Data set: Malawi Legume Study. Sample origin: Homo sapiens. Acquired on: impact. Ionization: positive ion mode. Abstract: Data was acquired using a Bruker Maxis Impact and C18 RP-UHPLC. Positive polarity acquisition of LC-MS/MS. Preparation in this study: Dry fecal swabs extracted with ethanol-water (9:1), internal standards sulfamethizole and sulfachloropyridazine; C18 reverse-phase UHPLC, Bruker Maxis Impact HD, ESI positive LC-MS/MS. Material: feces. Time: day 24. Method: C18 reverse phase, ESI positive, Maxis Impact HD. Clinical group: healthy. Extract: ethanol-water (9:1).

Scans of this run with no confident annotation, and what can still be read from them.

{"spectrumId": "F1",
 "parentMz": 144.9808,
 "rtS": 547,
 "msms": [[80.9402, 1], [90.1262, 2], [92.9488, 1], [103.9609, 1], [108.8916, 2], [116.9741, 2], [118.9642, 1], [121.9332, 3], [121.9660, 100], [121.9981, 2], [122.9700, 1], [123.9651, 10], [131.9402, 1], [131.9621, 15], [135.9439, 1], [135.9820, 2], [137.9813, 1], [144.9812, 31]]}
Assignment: Reads as inorganic or metal-containing ion. Confidence 0.80.

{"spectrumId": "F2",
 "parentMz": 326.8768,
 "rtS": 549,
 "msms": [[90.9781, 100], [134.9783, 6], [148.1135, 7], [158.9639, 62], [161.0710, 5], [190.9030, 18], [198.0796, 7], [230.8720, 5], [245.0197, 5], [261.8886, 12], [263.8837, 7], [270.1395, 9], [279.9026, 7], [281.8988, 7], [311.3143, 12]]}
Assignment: Reads as inorganic or metal-containing ion. Confidence 0.80.

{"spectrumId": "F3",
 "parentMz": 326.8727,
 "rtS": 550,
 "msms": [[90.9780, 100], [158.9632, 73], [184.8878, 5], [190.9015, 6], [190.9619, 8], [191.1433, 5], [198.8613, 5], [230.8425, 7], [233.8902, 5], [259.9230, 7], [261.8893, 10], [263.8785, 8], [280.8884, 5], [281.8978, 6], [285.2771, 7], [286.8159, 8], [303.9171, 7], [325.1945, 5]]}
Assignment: Reads as inorganic or metal-containing ion. Confidence 0.80.

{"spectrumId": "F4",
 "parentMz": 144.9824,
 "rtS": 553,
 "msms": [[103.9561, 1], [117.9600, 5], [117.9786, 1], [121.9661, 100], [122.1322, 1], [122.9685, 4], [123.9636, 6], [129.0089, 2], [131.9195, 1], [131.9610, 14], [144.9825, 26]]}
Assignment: Reads as inorganic or metal-containing ion. Confidence 0.80.

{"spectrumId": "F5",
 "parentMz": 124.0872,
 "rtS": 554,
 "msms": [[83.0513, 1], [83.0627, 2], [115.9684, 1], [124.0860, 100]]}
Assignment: Best ion formula, uncertain: C6H10N3+. A better scan would help confirm this.

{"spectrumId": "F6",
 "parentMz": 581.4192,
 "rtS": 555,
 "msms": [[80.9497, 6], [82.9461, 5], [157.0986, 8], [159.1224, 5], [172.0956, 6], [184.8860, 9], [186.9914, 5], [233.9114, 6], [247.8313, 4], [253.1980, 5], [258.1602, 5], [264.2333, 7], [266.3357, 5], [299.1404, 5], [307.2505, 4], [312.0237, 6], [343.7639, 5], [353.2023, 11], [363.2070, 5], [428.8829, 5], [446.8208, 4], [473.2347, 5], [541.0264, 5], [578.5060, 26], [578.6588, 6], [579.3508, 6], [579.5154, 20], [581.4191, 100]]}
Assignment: Fragments with one fitting formula: 159.1224 C6H15N4O+.

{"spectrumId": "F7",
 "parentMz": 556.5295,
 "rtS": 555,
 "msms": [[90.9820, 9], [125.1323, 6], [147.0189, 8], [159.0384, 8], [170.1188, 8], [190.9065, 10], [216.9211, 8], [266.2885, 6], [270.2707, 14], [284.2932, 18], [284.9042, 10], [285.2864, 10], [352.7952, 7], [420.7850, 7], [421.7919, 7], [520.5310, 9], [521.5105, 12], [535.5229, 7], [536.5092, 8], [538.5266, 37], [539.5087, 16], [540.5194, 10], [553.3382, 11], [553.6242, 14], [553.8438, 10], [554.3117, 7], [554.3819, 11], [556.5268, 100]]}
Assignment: Ion formula C34H70NO4+; adduct and structure open. A better scan would help confirm this.

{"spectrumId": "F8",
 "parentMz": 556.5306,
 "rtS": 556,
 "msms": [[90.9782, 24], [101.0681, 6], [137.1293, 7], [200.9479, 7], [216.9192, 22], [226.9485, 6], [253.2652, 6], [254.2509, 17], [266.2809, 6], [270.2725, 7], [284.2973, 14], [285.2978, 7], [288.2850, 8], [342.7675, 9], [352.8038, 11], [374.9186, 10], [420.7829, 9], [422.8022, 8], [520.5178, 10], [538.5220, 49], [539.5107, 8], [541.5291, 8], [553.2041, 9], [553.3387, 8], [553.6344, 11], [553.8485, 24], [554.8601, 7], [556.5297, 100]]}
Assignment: Best ion formula, uncertain: C34H70NO4+.

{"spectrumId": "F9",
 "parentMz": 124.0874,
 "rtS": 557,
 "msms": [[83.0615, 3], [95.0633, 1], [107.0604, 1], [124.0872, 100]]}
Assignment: Ion formula C6H10N3+; adduct and structure open. A better scan would help confirm this.

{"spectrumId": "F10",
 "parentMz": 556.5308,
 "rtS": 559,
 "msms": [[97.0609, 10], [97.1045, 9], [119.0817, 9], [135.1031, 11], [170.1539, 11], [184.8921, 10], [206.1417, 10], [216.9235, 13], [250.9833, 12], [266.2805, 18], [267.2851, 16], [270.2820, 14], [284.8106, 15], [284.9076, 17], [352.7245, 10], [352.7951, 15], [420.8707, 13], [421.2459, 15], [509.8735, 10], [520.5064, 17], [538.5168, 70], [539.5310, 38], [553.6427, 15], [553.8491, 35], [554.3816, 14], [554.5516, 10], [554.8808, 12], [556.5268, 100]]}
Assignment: Ion formula C34H70NO4+; adduct and structure open.

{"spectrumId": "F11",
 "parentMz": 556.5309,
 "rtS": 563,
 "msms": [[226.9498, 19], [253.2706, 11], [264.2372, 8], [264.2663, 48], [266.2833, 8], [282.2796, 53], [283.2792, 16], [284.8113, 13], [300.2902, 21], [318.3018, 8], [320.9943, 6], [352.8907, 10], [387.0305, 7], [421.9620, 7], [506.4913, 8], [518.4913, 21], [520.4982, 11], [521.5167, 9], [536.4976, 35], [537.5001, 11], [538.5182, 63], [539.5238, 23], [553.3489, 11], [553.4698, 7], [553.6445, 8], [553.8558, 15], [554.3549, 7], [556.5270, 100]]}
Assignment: Tentatively the lipid Cer 34:0;O3 (C34H69NO4, [M+H]+). Confidence 0.58.
Peak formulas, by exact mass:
556.5270 precursor
538.5182 C34H68NO3+ loss of H2O
506.4913 C33H64NO2+ loss of CH6O2
300.2902 C18H38NO2+
282.2796 C18H36NO+
266.2833 C18H36N+
264.2663 C18H34N+

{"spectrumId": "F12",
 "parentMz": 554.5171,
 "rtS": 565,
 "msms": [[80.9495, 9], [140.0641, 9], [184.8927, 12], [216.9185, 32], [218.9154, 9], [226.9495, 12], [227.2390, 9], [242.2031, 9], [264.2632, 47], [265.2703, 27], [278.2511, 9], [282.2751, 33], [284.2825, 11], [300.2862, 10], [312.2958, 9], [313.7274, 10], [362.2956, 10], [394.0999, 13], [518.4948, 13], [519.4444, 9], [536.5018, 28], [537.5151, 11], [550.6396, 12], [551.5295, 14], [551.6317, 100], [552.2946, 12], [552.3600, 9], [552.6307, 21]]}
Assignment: Best ion formula, uncertain: C34H68NO4+. Much of the strong signal is not assigned to this ion.

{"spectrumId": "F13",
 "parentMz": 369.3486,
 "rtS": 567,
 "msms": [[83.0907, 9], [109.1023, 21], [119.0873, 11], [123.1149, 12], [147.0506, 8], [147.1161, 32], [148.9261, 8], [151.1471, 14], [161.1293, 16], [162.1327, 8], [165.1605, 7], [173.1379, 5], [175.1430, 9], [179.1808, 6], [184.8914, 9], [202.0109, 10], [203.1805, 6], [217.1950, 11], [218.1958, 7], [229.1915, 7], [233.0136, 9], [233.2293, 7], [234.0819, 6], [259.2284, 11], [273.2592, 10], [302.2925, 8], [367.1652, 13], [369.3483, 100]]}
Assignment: Ion formula C27H45+; adduct and structure open. A better scan would help confirm this.

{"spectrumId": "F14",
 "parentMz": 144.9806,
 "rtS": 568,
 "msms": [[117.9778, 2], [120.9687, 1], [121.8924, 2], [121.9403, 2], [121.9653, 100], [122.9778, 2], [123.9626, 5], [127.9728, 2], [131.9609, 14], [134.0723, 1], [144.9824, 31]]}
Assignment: Reads as inorganic or metal-containing ion. Confidence 0.80.

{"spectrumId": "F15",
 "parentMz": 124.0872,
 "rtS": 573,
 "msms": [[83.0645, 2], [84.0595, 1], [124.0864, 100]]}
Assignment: Best ion formula, uncertain: C6H10N3+.

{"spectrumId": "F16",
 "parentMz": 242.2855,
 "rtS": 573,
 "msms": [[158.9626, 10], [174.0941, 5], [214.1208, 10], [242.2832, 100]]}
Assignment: Best ion formula, uncertain: C16H36N+.

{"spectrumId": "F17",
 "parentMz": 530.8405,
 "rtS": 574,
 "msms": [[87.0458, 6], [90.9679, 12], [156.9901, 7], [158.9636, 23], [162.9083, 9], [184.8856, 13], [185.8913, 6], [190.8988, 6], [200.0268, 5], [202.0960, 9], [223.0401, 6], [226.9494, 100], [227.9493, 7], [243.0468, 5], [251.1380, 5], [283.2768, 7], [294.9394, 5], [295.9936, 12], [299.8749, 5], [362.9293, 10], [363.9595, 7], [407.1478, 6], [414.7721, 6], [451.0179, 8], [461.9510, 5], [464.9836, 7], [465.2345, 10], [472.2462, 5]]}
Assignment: Likely salt cluster ion: C5H9O12Cl2Na7K+. A better scan would help confirm this. Confidence 0.83.

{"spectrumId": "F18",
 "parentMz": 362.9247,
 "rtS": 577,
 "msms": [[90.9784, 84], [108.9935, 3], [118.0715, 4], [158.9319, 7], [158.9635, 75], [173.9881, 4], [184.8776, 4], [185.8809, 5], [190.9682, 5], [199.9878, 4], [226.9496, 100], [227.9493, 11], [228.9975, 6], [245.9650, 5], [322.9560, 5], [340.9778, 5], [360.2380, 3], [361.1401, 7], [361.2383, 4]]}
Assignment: Reads as inorganic or metal-containing ion. Confidence 0.80.

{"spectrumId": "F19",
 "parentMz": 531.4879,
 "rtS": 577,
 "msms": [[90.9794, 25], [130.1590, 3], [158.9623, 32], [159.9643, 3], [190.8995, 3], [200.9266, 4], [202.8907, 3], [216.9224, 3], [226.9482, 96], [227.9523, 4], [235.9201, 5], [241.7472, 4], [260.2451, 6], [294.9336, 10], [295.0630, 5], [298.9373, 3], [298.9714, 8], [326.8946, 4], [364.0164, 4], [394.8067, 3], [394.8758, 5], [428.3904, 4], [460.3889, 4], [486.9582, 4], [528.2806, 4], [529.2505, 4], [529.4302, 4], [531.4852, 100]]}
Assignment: Ion formula C32H64N2NaO2+; adduct and structure open. Another ion of the same compound would help confirm this.
